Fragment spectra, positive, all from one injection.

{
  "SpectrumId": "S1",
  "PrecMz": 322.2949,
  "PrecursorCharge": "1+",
  "peaks": [[57.0704, 0.28, "C4H9+"], [71.0859, 0.19, "C5H11+"], [81.0702, 0.04, "C6H9+"], [85.1013, 0.19, "C6H13+"], [89.0598, 1.00], [95.0855, 0.05, "C7H11+"], [107.0703, 0.06, "C4H11O3+"], [109.1012, 0.05, "C8H13+"], [123.1173, 0.04], [133.0861, 0.22], [151.0967, 0.75, "C6H15O4+"], [209.0955, 0.08], [305.2713, 0.10]]
}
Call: [M+NH4]+ of C17H36O4; probably 2-[2-(2-undecoxyethoxy)ethoxy]ethanol, CCCCCCCCCCCOCCOCCOCCO or a near isomer. Likely class: Organooxygen compounds. Retention time: 4.7 min.
Structure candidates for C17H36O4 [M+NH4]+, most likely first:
  0.72 2-[2-(2-undecoxyethoxy)ethoxy]ethanol, CCCCCCCCCCCOCCOCCOCCO
  0.28 something else

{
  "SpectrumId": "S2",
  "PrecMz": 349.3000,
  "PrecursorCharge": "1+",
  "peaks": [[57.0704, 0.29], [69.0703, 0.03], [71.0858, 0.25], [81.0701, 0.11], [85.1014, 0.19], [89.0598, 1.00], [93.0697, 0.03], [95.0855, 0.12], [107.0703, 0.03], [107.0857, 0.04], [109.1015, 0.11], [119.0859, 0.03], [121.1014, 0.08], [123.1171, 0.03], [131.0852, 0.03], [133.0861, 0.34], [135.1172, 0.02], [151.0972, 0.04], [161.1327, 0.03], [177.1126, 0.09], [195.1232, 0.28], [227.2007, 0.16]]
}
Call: By mass alone: 121.1014 C9H13+, 109.1015 C8H13+, 95.0855 C7H11+, 89.0598 C4H9O2+, 85.1014 C6H13+, 81.0701 C6H9+, 71.0858 C5H11+, 57.0704 C4H9+. Often a marker: 89.0598 (polyethylene glycol unit); isomers are possible. Retention time: 4.7 min.

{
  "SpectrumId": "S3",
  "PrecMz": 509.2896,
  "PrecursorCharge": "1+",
  "peaks": [[81.0701, 0.16, "C6H9+"], [95.0856, 0.30, "C7H11+"], [105.0336, 1.00, "C7H5O+"], [109.1013, 0.07, "C8H13+"], [119.0854, 0.08, "C9H11+"], [145.1014, 0.08, "C11H13+"], [159.1171, 0.11, "C12H15+"], [161.0964, 0.09, "C11H13O+"], [171.1169, 0.20, "C13H15+"], [173.0962, 0.09, "C12H13O+"], [173.1326, 0.20, "C13H17+"], [183.1172, 0.07, "C14H15+"], [185.1324, 0.15, "C14H17+"], [187.1480, 0.08, "C14H19+"], [197.1325, 0.16, "C15H17+"], [211.1484, 0.23, "C16H19+"], [215.1434, 0.15, "C15H19O+"], [225.1639, 0.06, "C17H21+"], [229.1589, 0.22, "C16H21O+"], [267.2108, 0.27, "C20H27+"], [285.2211, 0.93, "C20H29O+"], [286.2247, 0.08]]
}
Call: C31H41O6+; most likely C31H40O6 as [M+H]+. No structure assigned. Retention time: 4.7 min.

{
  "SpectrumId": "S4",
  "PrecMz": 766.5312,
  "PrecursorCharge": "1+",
  "peaks": [[57.0704, 0.08, "C4H9+"], [71.0860, 0.23, "C5H11+"], [85.1014, 0.15, "C6H13+"], [87.0442, 0.27, "C4H7O2+"], [89.0599, 1.00, "C4H9O2+"], [95.0855, 0.05, "C7H11+"], [121.0646, 0.06, "C8H9O+"], [123.0800, 0.04, "C8H11O+"], [131.0703, 0.06, "C6H11O3+"], [133.0861, 0.59, "C6H13O3+"], [135.0813, 0.05, "C9H11O+"], [147.0811, 0.06, "C10H11O+"], [149.0960, 0.04, "C10H13O+"], [173.1339, 0.04], [177.1129, 0.07, "C8H17O4+"], [247.2062, 0.19, "C17H27O+"], [291.2324, 0.18, "C19H31O2+"], [468.0699, 0.04], [472.3971, 0.05], [486.7173, 0.04], [653.8828, 0.05], [742.6925, 0.04]]
}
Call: Tentatively CCCCCCCCCc1ccc(OCCOCCOCCOCCOCCOCCOCCOCCOCCOCCOCCOCCO)cc1 or a related isomer (C39H72O13, [M+NH4]+). Retention time: 4.7 min.
Structure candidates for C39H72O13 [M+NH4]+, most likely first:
  0.34 CCCCCCCCCc1ccc(OCCOCCOCCOCCOCCOCCOCCOCCOCCOCCOCCOCCO)cc1
  0.10 CCCCCCC(C)(C)c1ccc(OCCOCCOCCOCCOCCOCCOCCOCCOCCOCCOCCOCCO)cc1
  0.06 CCC(C)CCC(CC)c1ccc(OCCOCCOCCOCCOCCOCCOCCOCCOCCOCCOCCOCCO)cc1
  0.03 CCCCC(CCCC)c1ccc(OCCOCCOCCOCCOCCOCCOCCOCCOCCOCCOCCOCCO)cc1
  0.47 something else

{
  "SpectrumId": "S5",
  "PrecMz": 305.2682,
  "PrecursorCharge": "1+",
  "peaks": [[58.0656, 0.27], [71.0494, 0.23, "C4H7O+"], [81.0700, 0.42, "C6H9+"], [89.0600, 0.55], [91.0543, 1.00, "C7H7+"], [95.0857, 0.57, "C7H11+"], [105.0700, 0.43, "C8H9+"], [107.0856, 0.38, "C8H11+"], [109.1012, 0.48, "C8H13+"], [119.0857, 0.30, "C9H11+"], [121.1011, 0.34, "C9H13+"], [123.1169, 0.28, "C9H15+"], [135.1167, 0.34, "C10H15+"], [147.1170, 0.48, "C11H15+"], [149.1325, 0.34, "C11H17+"], [157.1012, 0.28], [159.1174, 0.49], [161.1326, 0.33, "C12H17+"], [189.1644, 0.41, "C14H21+"], [201.1640, 0.60], [212.2376, 0.33], [287.2368, 0.51]]
}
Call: Tentatively 2-[2-(2-undecoxyethoxy)ethoxy]ethanol, CCCCCCCCCCCOCCOCCOCCO or a related isomer (C17H36O4, [M+H]+). Likely class: Organooxygen compounds. A better scan would help confirm this. Retention time: 4.7 min.
Structure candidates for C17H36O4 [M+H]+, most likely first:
  0.58 2-[2-(2-undecoxyethoxy)ethoxy]ethanol, CCCCCCCCCCCOCCOCCOCCO
  0.42 something else

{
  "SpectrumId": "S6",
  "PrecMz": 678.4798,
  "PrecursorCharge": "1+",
  "peaks": [[57.0704, 0.14, "C4H9+"], [71.0859, 0.32, "C5H11+"], [85.1014, 0.20, "C6H13+"], [87.0442, 0.21, "C4H7O2+"], [89.0598, 1.00, "C4H9O2+"], [121.0649, 0.19, "C8H9O+"], [131.0704, 0.07, "C6H11O3+"], [133.0861, 0.67, "C6H13O3+"], [147.0808, 0.09, "C10H11O+"], [149.0965, 0.05, "C10H13O+"], [163.1122, 0.04, "C11H15O+"], [165.0913, 0.10, "C10H13O2+"], [175.0967, 0.05, "C8H15O4+"], [177.1125, 0.21, "C8H17O4+"], [191.1067, 0.05, "C12H15O2+"], [221.1375, 0.02], [247.2056, 0.19, "C17H27O+"], [291.2314, 0.27, "C19H31O2+"], [335.2586, 0.04, "C21H35O3+"], [447.3476, 0.05]]
}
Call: Tentatively CCCCCCCCCc1ccc(OCCOCCOCCOCCOCCOCCOCCOCCOCCOCCO)cc1 or a related isomer (C35H64O11, [M+NH4]+). Likely class: Phenol ethers. Retention time: 4.7 min.
Structure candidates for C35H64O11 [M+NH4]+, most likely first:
  0.18 CCCCCCCCCc1ccc(OCCOCCOCCOCCOCCOCCOCCOCCOCCOCCO)cc1
  0.14 CCCCCCC(C)(C)c1ccc(OCCOCCOCCOCCOCCOCCOCCOCCOCCOCCO)cc1
  0.06 CC(C)CC(C)CC(C)c1ccc(OCCOCCOCCOCCOCCOCCOCCOCCOCCOCCO)cc1
  0.62 something else

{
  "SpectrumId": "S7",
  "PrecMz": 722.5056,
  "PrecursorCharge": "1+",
  "peaks": [[57.0704, 0.15, "C4H9+"], [66.9632, 0.04], [71.0859, 0.32, "C5H11+"], [81.0702, 0.04], [85.1015, 0.19, "C6H13+"], [87.0443, 0.24, "C4H7O2+"], [89.0599, 1.00, "C4H9O2+"], [95.0856, 0.06, "C7H11+"], [121.0649, 0.19, "C8H9O+"], [123.0803, 0.05, "C8H11O+"], [131.0705, 0.06, "C6H11O3+"], [133.0859, 0.64, "C6H13O3+"], [147.0809, 0.14, "C10H11O+"], [149.0965, 0.07, "C10H13O+"], [149.1320, 0.04], [165.0915, 0.07, "C10H13O2+"], [177.1124, 0.21, "C8H17O4+"], [247.2057, 0.15, "C17H27O+"], [291.2321, 0.24, "C19H31O2+"], [380.0994, 0.05], [475.8499, 0.05], [520.0504, 0.04]]
}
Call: Tentatively CCCCCCCCCc1ccc(OCCOCCOCCOCCOCCOCCOCCOCCOCCOCCOCCO)cc1 or a related isomer (C37H68O12, [M+NH4]+). Retention time: 4.7 min.
Structure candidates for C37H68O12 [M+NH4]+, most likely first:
  0.37 CCCCCCCCCc1ccc(OCCOCCOCCOCCOCCOCCOCCOCCOCCOCCOCCO)cc1
  0.11 CCCCCCC(C)(C)c1ccc(OCCOCCOCCOCCOCCOCCOCCOCCOCCOCCOCCO)cc1
  0.06 CCC(C)CCC(CC)c1ccc(OCCOCCOCCOCCOCCOCCOCCOCCOCCOCCOCCO)cc1
  0.46 something else

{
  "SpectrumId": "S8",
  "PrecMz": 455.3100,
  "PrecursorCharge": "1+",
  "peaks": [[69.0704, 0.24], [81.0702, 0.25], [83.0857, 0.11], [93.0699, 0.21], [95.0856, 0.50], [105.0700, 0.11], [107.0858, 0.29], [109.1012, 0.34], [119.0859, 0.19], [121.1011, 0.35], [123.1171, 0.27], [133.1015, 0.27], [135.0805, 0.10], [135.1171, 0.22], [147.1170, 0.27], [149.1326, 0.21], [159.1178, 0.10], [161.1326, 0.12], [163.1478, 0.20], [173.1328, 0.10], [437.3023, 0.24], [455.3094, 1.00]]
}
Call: By mass alone: 173.1328 C13H17+, 163.1478 C12H19+, 161.1326 C12H17+, 159.1178 C12H15+, 149.1326 C11H17+, 147.1170 C11H15+, 135.1171 C10H15+, 133.1015 C10H13+, 123.1171 C9H15+, 121.1011 C9H13+, 119.0859 C9H11+, 109.1012 C8H13+, 107.0858 C8H11+, 105.0700 C8H9+, 95.0856 C7H11+, 93.0699 C7H9+, 83.0857 C6H11+, 81.0702 C6H9+, 69.0704 C5H9+. Formula candidates: C24H43N2O6+ (100% of fragment height). Retention time: 4.8 min.

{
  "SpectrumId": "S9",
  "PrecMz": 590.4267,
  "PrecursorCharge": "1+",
  "peaks": [[57.0704, 0.16, "C4H9+"], [71.0859, 0.33, "C5H11+"], [85.1013, 0.23, "C6H13+"], [87.0442, 0.13, "C4H7O2+"], [89.0598, 1.00], [121.0649, 0.25, "C8H9O+"], [123.1172, 0.04, "C9H15+"], [131.0709, 0.04, "C6H11O3+"], [133.0861, 0.67], [135.0811, 0.04, "C9H11O+"], [147.0806, 0.09, "C10H11O+"], [149.0968, 0.05, "C10H13O+"], [163.1123, 0.04, "C11H15O+"], [165.0913, 0.18, "C10H13O2+"], [177.1124, 0.16], [209.1170, 0.07, "C12H17O3+"], [247.2057, 0.21, "C17H27O+"], [291.2316, 0.29, "C19H31O2+"], [335.2578, 0.07], [447.2597, 0.05, "C22H39O9+"], [447.3502, 0.04], [573.4011, 0.07, "C31H57O9+"]]
}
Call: Tentatively CCCCCCCCCc1ccc(OCCOCCOCCOCCOCCOCCOCCOCCO)cc1 or a related isomer (C31H56O9, [M+NH4]+). Likely class: Phenol ethers. Retention time: 4.8 min.
Structure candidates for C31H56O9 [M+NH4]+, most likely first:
  0.30 CCCCCCCCCc1ccc(OCCOCCOCCOCCOCCOCCOCCOCCO)cc1
  0.20 CCCCCCC(C)(C)c1ccc(OCCOCCOCCOCCOCCOCCOCCOCCO)cc1
  0.50 something else

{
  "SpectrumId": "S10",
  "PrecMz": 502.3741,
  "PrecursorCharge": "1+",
  "peaks": [[57.0704, 0.18, "C4H9+"], [71.0859, 0.44, "C5H11+"], [85.1014, 0.25, "C6H13+"], [87.0442, 0.09, "C4H7O2+"], [89.0598, 1.00], [93.0698, 0.06, "C7H9+"], [121.0649, 0.50, "C8H9O+"], [133.0860, 0.63], [147.0806, 0.10, "C10H11O+"], [149.0961, 0.04], [165.0912, 0.40, "C10H13O2+"], [177.1125, 0.17], [209.1172, 0.13, "C12H17O3+"], [247.2055, 0.20, "C17H27O+"], [271.1522, 0.04], [291.2314, 0.31], [315.1811, 0.03], [335.2587, 0.03], [359.2068, 0.41, "C18H31O7+"], [360.2117, 0.03], [447.3480, 0.04], [485.3485, 0.17, "C27H49O7+"]]
}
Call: Tentatively CCCCCCCCCc1ccc(OCCOCCOCCOCCOCCOCCO)cc1 or a related isomer (C27H48O7, [M+NH4]+). Retention time: 4.8 min.
Structure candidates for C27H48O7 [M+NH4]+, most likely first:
  0.21 CCCCCCC(C)(C)c1ccc(OCCOCCOCCOCCOCCOCCO)cc1
  0.14 CCCCCCCCCc1ccc(OCCOCCOCCOCCOCCOCCO)cc1
  0.65 something else

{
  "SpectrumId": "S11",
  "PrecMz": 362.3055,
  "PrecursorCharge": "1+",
  "peaks": [[57.0704, 0.25, "C4H9+"], [69.0702, 0.16, "C5H9+"], [81.0701, 0.48, "C6H9+"], [83.0854, 0.13, "C6H11+"], [90.9767, 0.29], [93.0701, 0.28, "C7H9+"], [95.0855, 0.76, "C7H11+"], [105.0700, 0.16, "C8H9+"], [107.0857, 0.26, "C8H11+"], [109.1011, 0.51, "C8H13+"], [119.0858, 0.16, "C9H11+"], [121.1013, 0.21, "C9H13+"], [123.1167, 0.24, "C9H15+"], [135.1167, 0.19, "C10H15+"], [149.1322, 0.20, "C11H17+"], [161.1327, 0.15, "C12H17+"], [172.0762, 1.00], [175.1480, 0.19, "C13H19+"], [177.1644, 0.20, "C13H21+"], [186.0917, 0.66], [193.1584, 0.14, "C13H21O+"], [317.2471, 0.28, "C21H33O2+"]]
}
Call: Best ion formula, uncertain: C23H40NO2+. Retention time: 4.8 min.

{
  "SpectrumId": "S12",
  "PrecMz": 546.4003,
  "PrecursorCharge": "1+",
  "peaks": [[57.0704, 0.17, "C4H9+"], [71.0859, 0.40, "C5H11+"], [85.1013, 0.22, "C6H13+"], [87.0442, 0.10, "C4H7O2+"], [89.0598, 1.00], [93.0700, 0.05, "C7H9+"], [95.0856, 0.04], [121.0649, 0.35, "C8H9O+"], [133.0861, 0.67], [135.0804, 0.04, "C9H11O+"], [147.0807, 0.10, "C10H11O+"], [149.0961, 0.08, "C10H13O+"], [163.1122, 0.04], [165.0913, 0.22, "C10H13O2+"], [177.1124, 0.18], [209.1173, 0.10, "C12H17O3+"], [247.2056, 0.21, "C17H27O+"], [291.2317, 0.29, "C19H31O2+"], [335.2595, 0.07], [403.2327, 0.16, "C20H35O8+"], [447.3472, 0.05, "C28H47O4+"], [529.3732, 0.13, "C29H53O8+"]]
}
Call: Tentatively CCCCCCCCCc1ccc(OCCOCCOCCOCCOCCOCCOCCO)cc1 or a related isomer (C29H52O8, [M+NH4]+). Retention time: 4.8 min.
Structure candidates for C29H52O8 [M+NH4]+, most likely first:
  0.22 CCCCCCCCCc1ccc(OCCOCCOCCOCCOCCOCCOCCO)cc1
  0.18 CCCCCCC(C)(C)c1ccc(OCCOCCOCCOCCOCCOCCOCCO)cc1
  0.60 something else

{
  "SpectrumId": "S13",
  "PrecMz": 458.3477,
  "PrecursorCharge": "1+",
  "peaks": [[57.0704, 0.21, "C4H9+"], [71.0859, 0.50, "C5H11+"], [85.1013, 0.31, "C6H13+"], [89.0598, 1.00], [93.0699, 0.09, "C7H9+"], [95.0856, 0.04, "C7H11+"], [107.0858, 0.04, "C8H11+"], [119.0858, 0.05, "C9H11+"], [121.0649, 0.77, "C8H9O+"], [133.0860, 0.68], [147.0807, 0.11, "C10H11O+"], [149.0959, 0.04, "C10H13O+"], [165.0912, 0.52, "C10H13O2+"], [177.1127, 0.10], [209.1175, 0.20, "C12H17O3+"], [227.1285, 0.06, "C12H19O4+"], [247.2058, 0.20, "C17H27O+"], [291.2318, 0.22], [315.1802, 0.97, "C16H27O6+"], [316.1849, 0.08], [441.3225, 0.21, "C25H45O6+"], [447.3435, 0.05]]
}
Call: Tentatively CCCCCCCCCc1ccc(OCCOCCOCCOCCOCCO)cc1 or a related isomer (C25H44O6, [M+NH4]+). Likely class: Benzene and substituted derivatives. Retention time: 4.8 min.
Structure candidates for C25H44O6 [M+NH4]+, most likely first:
  0.28 CCCCCCC(C)(C)c1ccc(OCCOCCOCCOCCOCCO)cc1
  0.14 CCCCCCCCCc1ccc(OCCOCCOCCOCCOCCO)cc1
  0.58 something else

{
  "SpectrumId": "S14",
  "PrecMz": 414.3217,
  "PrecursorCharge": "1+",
  "peaks": [[57.0704, 0.20, "C4H9+"], [71.0859, 0.39, "C5H11+"], [85.1014, 0.26, "C6H13+"], [89.0598, 0.60], [93.0699, 0.08, "C7H9+"], [95.0494, 0.03], [107.0857, 0.03], [119.0857, 0.07, "C9H11+"], [121.0649, 0.70, "C8H9O+"], [122.0684, 0.03], [133.0860, 0.28], [135.0804, 0.03], [147.0806, 0.06, "C10H11O+"], [165.0912, 0.47, "C10H13O2+"], [177.1123, 0.07], [183.1018, 0.04], [209.1173, 0.13, "C12H17O3+"], [247.2048, 0.05], [271.1539, 1.00, "C14H23O5+"], [272.1573, 0.08], [291.2307, 0.06], [397.2969, 0.08, "C23H41O5+"]]
}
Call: Tentatively nonoxynol 4, CCCCCCCCCc1ccc(OCCOCCOCCOCCO)cc1 or a related isomer (C23H40O5, [M+NH4]+). Retention time: 4.8 min.
Structure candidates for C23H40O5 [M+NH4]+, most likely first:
  0.30 CCCCCCC(C)(C)c1ccc(OCCOCCOCCOCCO)cc1
  0.19 nonoxynol 4, CCCCCCCCCc1ccc(OCCOCCOCCOCCO)cc1
  0.51 something else

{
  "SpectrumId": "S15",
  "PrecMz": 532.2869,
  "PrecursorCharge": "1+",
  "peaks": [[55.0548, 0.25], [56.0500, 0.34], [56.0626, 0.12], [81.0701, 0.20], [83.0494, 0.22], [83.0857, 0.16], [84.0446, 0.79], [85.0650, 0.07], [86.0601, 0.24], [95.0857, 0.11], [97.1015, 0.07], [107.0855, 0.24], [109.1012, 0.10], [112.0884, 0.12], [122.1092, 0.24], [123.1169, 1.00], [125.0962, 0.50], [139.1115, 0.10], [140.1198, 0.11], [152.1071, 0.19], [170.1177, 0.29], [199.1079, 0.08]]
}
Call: By mass alone: 123.1169 C9H15+, 109.1012 C8H13+, 107.0855 C8H11+, 97.1015 C7H13+, 95.0857 C7H11+, 86.0601 C4H8NO+, 84.0446 C4H6NO+, 83.0857 C6H11+, 83.0494 C5H7O+, 81.0701 C6H9+, 56.0500 C3H6N+, 55.0548 C4H7+. Often a marker: 84.0446 (glutamate or glutamine fragment); isomers are possible. Retention time: 4.8 min.

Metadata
Source given for the study: environmental samples
Acquired on: Q Exactive
Preparation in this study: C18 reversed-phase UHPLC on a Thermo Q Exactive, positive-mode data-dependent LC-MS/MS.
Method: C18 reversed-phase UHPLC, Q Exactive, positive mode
Title: EMP 500 Metabolomics
